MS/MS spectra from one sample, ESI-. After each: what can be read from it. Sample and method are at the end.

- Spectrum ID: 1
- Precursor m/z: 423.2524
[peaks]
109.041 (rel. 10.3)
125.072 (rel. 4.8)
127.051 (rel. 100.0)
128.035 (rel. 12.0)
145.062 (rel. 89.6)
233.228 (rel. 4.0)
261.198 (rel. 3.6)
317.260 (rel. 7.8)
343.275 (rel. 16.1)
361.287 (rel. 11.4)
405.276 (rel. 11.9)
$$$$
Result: No formula scored well. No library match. The spectrum may be mixed. RT 1.2 min. CE 30.

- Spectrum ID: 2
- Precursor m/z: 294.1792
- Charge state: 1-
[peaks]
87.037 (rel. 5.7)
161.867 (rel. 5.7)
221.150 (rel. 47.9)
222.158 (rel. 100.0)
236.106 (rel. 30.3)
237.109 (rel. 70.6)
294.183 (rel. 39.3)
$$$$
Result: Ion formula C17H25O4-; adduct and structure open. The selected precursor is its M+1 isotope peak. RT 1.2 min. CE 30.

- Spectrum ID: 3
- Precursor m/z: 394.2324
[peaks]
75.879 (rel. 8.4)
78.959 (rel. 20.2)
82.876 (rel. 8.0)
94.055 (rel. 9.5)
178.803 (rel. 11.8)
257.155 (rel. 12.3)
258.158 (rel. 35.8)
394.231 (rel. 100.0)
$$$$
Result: Ion formula C22H33O6-; adduct and structure open. The selected precursor is its M+1 isotope peak. RT 1.2 min. CE 30.

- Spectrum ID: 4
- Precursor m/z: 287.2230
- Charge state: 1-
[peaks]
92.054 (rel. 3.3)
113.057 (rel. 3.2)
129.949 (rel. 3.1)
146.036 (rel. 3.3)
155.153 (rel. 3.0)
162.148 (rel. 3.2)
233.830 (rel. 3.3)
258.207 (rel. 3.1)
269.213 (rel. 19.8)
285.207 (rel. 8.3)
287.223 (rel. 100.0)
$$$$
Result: Ion formula C16H31O4-; adduct and structure open. RT 1.2 min. CE 30.

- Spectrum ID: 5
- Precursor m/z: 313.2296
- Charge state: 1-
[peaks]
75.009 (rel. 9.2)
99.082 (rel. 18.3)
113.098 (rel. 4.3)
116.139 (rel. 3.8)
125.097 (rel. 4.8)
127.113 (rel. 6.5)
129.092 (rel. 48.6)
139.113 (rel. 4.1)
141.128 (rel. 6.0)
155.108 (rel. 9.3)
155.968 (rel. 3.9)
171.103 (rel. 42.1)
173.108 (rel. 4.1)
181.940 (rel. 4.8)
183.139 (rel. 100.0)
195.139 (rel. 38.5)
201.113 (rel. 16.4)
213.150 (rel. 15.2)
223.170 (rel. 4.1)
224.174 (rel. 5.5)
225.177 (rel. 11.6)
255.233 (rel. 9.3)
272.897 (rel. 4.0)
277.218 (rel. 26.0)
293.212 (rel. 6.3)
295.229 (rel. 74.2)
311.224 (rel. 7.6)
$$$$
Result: Tentative composition C18H31O4-. The selected precursor is its M+2 isotope peak. The spectrum may be mixed. RT 1.2 min. CE 30.

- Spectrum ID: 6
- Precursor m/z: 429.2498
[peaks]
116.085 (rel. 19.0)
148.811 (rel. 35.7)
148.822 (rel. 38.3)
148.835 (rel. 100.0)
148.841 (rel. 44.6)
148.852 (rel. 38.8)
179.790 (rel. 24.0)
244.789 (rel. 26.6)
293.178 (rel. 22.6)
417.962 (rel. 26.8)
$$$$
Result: Ion formula C20H36F3O6-; adduct and structure open. This ion alone may not settle the call. Much of the strong signal is not assigned to this ion. RT 1.2 min. CE 30.

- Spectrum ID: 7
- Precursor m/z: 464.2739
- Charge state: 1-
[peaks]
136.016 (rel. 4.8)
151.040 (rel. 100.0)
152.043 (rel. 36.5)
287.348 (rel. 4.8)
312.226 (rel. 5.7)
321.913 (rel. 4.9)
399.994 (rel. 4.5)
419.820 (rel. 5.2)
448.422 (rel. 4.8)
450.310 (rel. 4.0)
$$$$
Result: Likely formula C26H40O7 ([M-H]-, ion C26H39O7-). The selected precursor is its M+1 isotope peak. RT 1.2 min. CE 30.

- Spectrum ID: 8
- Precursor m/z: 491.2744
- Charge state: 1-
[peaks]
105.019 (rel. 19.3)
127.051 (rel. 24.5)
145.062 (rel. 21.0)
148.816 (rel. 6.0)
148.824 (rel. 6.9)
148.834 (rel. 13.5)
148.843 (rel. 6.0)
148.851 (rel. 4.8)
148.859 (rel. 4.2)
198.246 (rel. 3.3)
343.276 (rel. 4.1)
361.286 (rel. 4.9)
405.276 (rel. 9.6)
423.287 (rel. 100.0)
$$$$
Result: No formula scored well. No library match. RT 1.2 min. CE 30.

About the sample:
Species: Helicoverpa armigera
Acquired on: Thermo Fusion Tribrid Orbitrap
Preparation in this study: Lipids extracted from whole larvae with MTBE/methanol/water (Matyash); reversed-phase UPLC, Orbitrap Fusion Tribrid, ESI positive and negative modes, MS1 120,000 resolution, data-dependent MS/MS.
Medium: artificial diet
Material: whole larvae
Time: mid response (12-24 h)
Treatment: artificial diet (control)
Method: negative mode
Title: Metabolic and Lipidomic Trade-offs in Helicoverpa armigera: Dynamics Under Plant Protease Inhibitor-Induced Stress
